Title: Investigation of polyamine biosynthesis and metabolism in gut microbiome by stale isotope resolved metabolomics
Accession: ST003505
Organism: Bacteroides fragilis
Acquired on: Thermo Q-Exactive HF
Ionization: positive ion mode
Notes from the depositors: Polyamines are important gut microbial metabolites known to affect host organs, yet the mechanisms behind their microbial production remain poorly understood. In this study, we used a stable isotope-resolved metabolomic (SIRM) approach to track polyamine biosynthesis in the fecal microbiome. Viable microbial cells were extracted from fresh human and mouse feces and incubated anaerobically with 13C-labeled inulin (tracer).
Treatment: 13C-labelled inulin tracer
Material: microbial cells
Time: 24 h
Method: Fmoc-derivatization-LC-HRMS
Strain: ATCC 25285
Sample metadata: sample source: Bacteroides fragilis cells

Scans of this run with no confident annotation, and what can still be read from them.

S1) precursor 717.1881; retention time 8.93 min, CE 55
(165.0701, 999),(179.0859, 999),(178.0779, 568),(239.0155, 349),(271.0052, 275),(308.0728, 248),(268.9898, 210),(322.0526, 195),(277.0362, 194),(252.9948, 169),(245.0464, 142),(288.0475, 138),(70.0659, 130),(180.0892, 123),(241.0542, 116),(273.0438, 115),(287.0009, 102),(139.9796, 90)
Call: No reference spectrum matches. No confident formula. By mass alone: 70.0659 C4H8N+.

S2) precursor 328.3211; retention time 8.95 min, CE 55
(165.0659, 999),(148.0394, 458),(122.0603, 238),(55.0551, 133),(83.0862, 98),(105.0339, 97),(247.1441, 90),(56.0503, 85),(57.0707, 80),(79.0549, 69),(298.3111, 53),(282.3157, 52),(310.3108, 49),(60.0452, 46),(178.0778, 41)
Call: Ion formula probably C20H42NO2+. Much of the strong signal is not assigned to this ion.

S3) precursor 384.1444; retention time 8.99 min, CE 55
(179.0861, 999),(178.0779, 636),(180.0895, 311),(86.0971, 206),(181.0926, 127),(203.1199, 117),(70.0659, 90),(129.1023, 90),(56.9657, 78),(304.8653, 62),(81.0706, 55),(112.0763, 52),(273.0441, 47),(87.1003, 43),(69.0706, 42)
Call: Ion C21H22NO6+, likely [M+H]+ of C21H21NO6; structure open. Confidence 0.71.
Chance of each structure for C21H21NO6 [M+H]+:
  2-(9H-fluoren-9-ylmethoxycarbonylamino)hexanedioic acid, O=C(O)CCCC(NC(=O)OCC1c2ccccc2-c2ccccc21)C(=O)O, p=0.08
  COC(=O)CCC(NC(=O)OCC1c2ccccc2-c2ccccc21)C(=O)O, p=0.05
  Fmoc-N-Me-Glu-OH, CN(C(=O)OCC1c2ccccc2-c2ccccc21)C(CCC(=O)O)C(=O)O, p=0.04
  other, p=0.83
Fragment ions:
  m/z 179.0861 C14H11+
  m/z 178.0779 C14H10+•
  m/z 112.0763 C6H10NO+
  m/z 86.0971 C5H12N+
  m/z 81.0706 C6H9+
  m/z 70.0659 C4H8N+
  m/z 69.0706 C5H9+

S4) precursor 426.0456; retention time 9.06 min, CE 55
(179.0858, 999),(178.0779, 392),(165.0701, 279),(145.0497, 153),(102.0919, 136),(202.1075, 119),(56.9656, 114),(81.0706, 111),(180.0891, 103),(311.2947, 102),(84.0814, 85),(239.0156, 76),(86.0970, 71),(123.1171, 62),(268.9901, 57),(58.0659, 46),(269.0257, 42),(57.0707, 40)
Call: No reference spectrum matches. No confident formula. By mass alone: 123.1171 C9H15+, 102.0919 C5H12NO+, 86.0970 C5H12N+, 84.0814 C5H10N+, 81.0706 C6H9+. The spectrum may be mixed.

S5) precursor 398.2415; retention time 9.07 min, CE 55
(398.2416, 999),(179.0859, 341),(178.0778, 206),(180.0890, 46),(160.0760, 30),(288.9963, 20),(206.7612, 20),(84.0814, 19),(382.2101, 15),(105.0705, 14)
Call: Tentatively CC(C)(C)C(=O)Nc1cc(NC(=O)C(C)(C)C)cc(NC(=O)C(C)(C)C)c1 (C21H33N3O3, [M+Na]+). Another ion of the same compound would help confirm this. Confidence 0.62.
Fragment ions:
  m/z 398.2416 precursor
  m/z 179.0859 C14H11+
  m/z 178.0778 C14H10+•
  m/z 160.0760 C10H10NO+
  m/z 105.0705 C8H9+
  m/z 84.0814 C5H10N+

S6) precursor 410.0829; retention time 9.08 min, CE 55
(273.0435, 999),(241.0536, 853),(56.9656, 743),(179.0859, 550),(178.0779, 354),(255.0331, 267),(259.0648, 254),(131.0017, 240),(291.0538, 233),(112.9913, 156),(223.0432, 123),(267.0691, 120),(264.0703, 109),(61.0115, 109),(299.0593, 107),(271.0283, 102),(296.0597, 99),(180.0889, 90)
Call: Ion formula C20H21KNO4S+; adduct and structure open. Another ion of the same compound would help confirm this. Confidence 0.96.
Fragment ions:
  m/z 267.0691 C13H15O4S+
  m/z 264.0703 C13H14NO3S+
  m/z 241.0536 C11H13O4S+
  m/z 223.0432 C11H11O3S+
  m/z 179.0859 C14H11+
  m/z 178.0779 C14H10+•
  m/z 112.9913 CH5O4S+
  m/z 61.0115 C2H5S+

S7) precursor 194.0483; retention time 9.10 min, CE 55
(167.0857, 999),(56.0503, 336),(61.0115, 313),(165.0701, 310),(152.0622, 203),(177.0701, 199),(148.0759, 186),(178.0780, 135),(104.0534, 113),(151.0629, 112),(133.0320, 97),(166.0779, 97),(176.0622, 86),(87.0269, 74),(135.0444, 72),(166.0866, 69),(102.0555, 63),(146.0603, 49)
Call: Ion C6H12NO4S+, likely [M+H]+ of C6H11NO4S; structure open. Much of the strong signal is not assigned to this ion.

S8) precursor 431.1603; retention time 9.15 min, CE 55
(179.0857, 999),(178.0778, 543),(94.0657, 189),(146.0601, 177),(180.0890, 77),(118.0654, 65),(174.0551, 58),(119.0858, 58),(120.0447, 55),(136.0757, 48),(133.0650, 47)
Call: Ion formula probably C25H23N2O5+. Confidence 0.83.
Fragment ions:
  m/z 179.0857 C14H11+
  m/z 178.0778 C14H10+•
  m/z 174.0551 C10H8NO2+
  m/z 146.0601 C9H8NO+
  m/z 136.0757 C8H10NO+
  m/z 133.0650 C9H9O+
  m/z 120.0447 C7H6NO+
  m/z 119.0858 C9H11+
  m/z 118.0654 C8H8N+
  m/z 94.0657 C6H8N+
